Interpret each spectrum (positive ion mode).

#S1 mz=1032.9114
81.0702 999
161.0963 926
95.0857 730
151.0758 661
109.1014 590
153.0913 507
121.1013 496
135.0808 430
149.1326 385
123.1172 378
By mass alone: 149.1326 C11H17+, 135.0808 C9H11O+, 123.1172 C9H15+, 121.1013 C9H13+, 109.1014 C8H13+, 95.0857 C7H11+, 81.0702 C6H9+. Eluted at 368 s.

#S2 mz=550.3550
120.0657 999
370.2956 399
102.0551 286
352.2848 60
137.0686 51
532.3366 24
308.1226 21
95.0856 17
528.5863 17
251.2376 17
Formula candidates: C34H48NO5+ (score 0.29, explains 85%). By mass alone: 120.0657 C4H10NO3+, 102.0551 C4H8NO2+. Eluted at 239 s.

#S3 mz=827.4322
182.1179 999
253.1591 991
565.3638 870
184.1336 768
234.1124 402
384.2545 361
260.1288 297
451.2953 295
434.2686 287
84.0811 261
By mass alone: 84.0811 C5H10N+. Possible markers: 84.0811 (lysine or pipecolate immonium). Eluted at 265 s.

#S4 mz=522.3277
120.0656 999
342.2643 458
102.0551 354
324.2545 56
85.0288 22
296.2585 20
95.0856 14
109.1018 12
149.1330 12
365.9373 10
Likely formula C25H47NO10 ([M+H]+, ion C25H48NO10+). Eluted at 214 s.
Fragment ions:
  m/z 102.0551 C4H8NO2+
  m/z 120.0656 C4H10NO3+
  m/z 324.2545 C19H34NO3+
  m/z 342.2643 C19H36NO4+

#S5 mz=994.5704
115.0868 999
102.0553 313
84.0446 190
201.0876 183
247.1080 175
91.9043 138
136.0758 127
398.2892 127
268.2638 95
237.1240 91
By mass alone: 136.0758 C8H10NO+, 115.0868 C5H11N2O+, 102.0553 C4H8NO2+, 84.0446 C4H6NO+. Possible markers: 84.0446 (glutamate or glutamine fragment). Eluted at 286 s.

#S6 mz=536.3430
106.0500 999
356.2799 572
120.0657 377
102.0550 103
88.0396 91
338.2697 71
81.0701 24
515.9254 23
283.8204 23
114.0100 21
Tentative composition C26H50NO10+. This scan alone may not settle the call. Eluted at 234 s.
Fragment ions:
  m/z 88.0396 C3H6NO2+
  m/z 102.0550 C4H8NO2+
  m/z 106.0500 C3H8NO3+
  m/z 120.0657 C4H10NO3+
  m/z 338.2697 C20H36NO3+
  m/z 356.2799 C20H38NO4+

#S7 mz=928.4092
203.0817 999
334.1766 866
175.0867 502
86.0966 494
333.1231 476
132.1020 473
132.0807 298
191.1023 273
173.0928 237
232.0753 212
By mass alone: 132.0807 C9H10N+, 86.0966 C5H12N+. Possible markers: 86.0966 (leucine or isoleucine immonium). Eluted at 190 s.

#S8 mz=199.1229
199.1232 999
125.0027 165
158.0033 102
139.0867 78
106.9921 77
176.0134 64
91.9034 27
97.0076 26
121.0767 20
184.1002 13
Tentative composition C13H15N2+. This spectrum alone may not be enough to confirm it. Eluted at 231 s.

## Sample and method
Organism or sample type: Bacillus subtilis
Mass spectrometer: Q Exactive
Data set: Bacillus-Fungus interaction IV
MassIVE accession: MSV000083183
